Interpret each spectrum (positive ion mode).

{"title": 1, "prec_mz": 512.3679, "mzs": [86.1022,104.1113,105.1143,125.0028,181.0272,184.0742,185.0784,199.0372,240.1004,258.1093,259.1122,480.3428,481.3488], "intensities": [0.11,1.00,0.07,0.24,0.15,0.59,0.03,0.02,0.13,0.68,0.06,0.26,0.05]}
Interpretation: Ion C25H55NO7P+, likely [M+H]+ of C25H54NO7P; structure open. RT = 6.7 min

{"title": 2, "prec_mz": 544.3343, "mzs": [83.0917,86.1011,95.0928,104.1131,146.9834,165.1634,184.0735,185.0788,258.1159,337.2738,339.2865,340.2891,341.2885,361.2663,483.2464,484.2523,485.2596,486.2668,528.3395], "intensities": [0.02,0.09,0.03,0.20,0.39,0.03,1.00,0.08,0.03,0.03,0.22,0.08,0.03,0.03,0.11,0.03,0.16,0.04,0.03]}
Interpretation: Tentative composition C28H51NO7P+. A better scan would help confirm this. RT = 6.7 min

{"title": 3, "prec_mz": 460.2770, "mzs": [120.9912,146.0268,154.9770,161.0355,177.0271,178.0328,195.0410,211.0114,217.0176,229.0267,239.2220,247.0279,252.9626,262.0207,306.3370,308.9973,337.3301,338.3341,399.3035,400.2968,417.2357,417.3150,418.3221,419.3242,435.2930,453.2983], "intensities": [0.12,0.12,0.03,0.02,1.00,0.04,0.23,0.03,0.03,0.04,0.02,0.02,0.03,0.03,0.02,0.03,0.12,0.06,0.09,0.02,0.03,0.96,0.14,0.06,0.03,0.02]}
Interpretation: Composition C21H44NNaO6P+; not identified further. A better scan would help confirm this. RT = 6.7 min

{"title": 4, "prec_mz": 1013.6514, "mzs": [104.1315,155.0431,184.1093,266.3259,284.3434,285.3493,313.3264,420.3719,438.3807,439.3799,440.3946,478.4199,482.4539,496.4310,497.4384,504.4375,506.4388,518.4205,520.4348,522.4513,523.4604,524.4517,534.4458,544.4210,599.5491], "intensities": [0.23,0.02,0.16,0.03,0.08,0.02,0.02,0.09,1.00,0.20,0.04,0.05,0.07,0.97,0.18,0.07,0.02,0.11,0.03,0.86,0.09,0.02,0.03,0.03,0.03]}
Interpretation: Tentative composition C48H100N2NaO14P2+. A better scan would help confirm this. RT = 6.7 min.
Fragment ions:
  504.4375: C30H59NNaO3+

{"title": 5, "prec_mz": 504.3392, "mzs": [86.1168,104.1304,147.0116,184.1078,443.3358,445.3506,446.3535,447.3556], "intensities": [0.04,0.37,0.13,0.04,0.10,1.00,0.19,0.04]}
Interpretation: Composition C24H52NNaO6P+; not identified further. A better scan would help confirm this. RT = 6.7 min

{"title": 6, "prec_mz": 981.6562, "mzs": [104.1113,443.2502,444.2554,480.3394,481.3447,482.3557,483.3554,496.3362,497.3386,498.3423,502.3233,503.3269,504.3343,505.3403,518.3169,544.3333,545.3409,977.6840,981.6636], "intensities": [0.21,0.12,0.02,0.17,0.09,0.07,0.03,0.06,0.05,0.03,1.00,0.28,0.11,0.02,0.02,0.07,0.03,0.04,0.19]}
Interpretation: Tentative composition C48H100N2NaO12P2+. This ion alone may not settle the call. RT = 6.8 min

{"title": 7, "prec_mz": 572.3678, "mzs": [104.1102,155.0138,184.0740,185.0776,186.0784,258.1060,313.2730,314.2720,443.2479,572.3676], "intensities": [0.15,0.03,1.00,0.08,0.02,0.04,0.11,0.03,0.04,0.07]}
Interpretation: Probably LPC 22:4, C30H54NO7P, as [M+H]+. RT = 6.8 min.
Fragment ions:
  572.3676: precursor
  313.2730: C19H37O3+
  184.0740: C5H15NO4P+

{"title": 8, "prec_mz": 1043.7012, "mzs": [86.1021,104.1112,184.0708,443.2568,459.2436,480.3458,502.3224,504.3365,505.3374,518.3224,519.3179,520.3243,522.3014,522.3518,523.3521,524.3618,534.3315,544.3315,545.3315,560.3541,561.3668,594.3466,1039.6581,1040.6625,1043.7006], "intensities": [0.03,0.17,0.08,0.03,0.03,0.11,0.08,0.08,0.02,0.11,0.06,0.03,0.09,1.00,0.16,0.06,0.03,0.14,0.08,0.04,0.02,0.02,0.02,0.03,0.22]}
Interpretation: Composition C52H105N2O14P2+; not identified further. Much of the strong signal is not assigned to this ion. RT = 6.8 min

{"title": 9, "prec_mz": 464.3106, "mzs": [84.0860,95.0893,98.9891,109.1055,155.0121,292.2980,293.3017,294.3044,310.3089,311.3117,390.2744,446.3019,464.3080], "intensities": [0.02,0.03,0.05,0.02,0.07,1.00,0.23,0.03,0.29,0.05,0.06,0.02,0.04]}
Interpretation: Composition C23H47NO6P+; not identified further. A better scan would help confirm this. RT = 6.8 min

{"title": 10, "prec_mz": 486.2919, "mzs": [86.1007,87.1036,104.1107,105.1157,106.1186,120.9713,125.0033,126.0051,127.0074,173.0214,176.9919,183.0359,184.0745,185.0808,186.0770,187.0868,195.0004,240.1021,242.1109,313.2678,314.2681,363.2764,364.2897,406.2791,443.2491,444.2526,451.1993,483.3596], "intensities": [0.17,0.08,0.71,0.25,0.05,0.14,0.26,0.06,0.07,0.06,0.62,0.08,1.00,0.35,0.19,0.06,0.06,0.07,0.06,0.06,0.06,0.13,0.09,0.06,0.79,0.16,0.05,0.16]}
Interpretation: Composition C23H46NNaO6P+; not identified further. RT = 6.9 min

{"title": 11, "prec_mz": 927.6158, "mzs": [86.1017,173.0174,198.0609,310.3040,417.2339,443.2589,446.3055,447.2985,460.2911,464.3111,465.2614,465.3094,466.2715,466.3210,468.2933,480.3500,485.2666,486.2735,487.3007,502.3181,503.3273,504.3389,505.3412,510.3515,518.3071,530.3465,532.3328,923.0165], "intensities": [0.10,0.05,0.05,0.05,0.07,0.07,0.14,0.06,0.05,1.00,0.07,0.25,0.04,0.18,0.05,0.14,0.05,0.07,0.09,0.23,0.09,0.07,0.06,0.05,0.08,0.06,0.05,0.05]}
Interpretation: Tentative composition C46H93N2O12P2+. This ion alone may not settle the call. RT = 6.9 min.
Fragment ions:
  530.3465: C24H53NO9P+
  502.3181: C29H44NO6+
  466.3210: C23H50NO4P2+
  465.3094: C22H46N2O6P+
  447.2985: C22H44N2O5P+

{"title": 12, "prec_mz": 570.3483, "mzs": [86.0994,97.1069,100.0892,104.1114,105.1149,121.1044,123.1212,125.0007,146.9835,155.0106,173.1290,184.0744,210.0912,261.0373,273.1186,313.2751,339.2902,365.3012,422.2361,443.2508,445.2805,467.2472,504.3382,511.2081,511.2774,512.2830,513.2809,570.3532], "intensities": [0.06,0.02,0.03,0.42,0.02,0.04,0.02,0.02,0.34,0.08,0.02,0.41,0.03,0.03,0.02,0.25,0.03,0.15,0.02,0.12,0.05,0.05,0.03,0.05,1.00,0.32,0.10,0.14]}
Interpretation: Composition C28H54NNaO7P+; not identified further. RT = 6.9 min

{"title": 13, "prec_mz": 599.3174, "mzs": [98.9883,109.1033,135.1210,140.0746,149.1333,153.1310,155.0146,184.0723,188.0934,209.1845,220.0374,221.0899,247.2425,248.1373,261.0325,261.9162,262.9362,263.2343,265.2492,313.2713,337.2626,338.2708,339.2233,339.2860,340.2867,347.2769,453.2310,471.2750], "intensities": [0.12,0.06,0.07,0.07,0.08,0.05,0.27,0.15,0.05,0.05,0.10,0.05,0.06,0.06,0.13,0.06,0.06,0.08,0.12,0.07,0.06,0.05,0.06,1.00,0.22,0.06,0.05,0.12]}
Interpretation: Tentative composition C27H52O12P+. A better scan would help confirm this. RT = 6.9 min

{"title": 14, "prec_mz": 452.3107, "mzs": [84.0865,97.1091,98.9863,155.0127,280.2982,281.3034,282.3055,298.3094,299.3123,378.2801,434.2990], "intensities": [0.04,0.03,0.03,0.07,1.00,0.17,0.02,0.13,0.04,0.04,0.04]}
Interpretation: Composition C22H47NO6P+; not identified further. A better scan would help confirm this. RT = 7.0 min

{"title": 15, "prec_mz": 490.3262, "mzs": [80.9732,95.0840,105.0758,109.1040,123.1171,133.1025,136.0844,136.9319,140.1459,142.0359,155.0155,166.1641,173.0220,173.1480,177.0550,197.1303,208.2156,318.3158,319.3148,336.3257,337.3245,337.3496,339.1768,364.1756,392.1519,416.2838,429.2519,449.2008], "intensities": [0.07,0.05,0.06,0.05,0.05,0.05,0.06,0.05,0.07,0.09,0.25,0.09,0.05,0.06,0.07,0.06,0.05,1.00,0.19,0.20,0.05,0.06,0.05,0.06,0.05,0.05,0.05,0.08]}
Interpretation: Probably LPE O-20:3, C25H48NO6P, as [M+H]+. A better scan would help confirm this. RT = 7.0 min.
Fragment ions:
  336.3257: C22H42NO+
  318.3158: C22H40N+
  197.1303: C8H22O3P+
  177.0550: C10H9O3+
  173.0220: C3H10O6P+
  123.1171: C9H15+
  80.9732: H2O3P+

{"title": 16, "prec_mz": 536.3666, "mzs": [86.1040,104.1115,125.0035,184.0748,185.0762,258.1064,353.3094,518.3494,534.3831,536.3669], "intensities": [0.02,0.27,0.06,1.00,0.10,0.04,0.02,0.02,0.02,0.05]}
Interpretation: Composition C27H55NO7P+; not identified further. A better scan would help confirm this. RT = 7.0 min

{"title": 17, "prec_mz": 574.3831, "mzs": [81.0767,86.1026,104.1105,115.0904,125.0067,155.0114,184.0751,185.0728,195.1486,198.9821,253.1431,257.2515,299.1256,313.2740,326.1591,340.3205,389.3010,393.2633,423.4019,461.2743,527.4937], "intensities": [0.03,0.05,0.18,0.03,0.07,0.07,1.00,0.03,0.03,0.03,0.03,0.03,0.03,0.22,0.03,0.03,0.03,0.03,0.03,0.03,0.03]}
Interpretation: Ion C30H57NO7P+, likely [M+H]+ of C30H56NO7P; structure open. Class: Glycerophospholipids. A better scan would help confirm this. RT = 7.1 min.
Fragment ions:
  313.2740: C19H37O3+
  184.0751: C12H10NO+
  155.0114: C3H8O5P+

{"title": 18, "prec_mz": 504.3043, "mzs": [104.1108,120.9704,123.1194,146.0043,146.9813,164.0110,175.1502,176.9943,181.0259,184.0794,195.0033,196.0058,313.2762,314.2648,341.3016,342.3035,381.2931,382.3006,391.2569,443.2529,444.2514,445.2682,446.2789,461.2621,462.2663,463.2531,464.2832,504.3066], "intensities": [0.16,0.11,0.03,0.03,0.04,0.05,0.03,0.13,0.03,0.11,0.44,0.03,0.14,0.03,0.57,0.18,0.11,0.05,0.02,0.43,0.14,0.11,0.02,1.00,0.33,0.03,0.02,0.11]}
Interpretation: A weak lead: LPE 18:0, C23H48NO7P, [M+Na]+. RT = 7.1 min

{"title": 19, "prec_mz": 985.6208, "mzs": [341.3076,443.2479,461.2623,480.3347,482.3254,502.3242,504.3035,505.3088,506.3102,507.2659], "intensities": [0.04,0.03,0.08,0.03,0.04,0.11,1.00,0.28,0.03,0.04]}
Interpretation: Tentative composition C46H96N2NaO14P2+. RT = 7.2 min

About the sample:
Sample origin: Mus musculus
Instrument: maXis 4G
Sample: treatment: glycocholic acid gavage; material: stomach; extract: methanol-water (7:3)
Data set: Bile acids gavage experiment
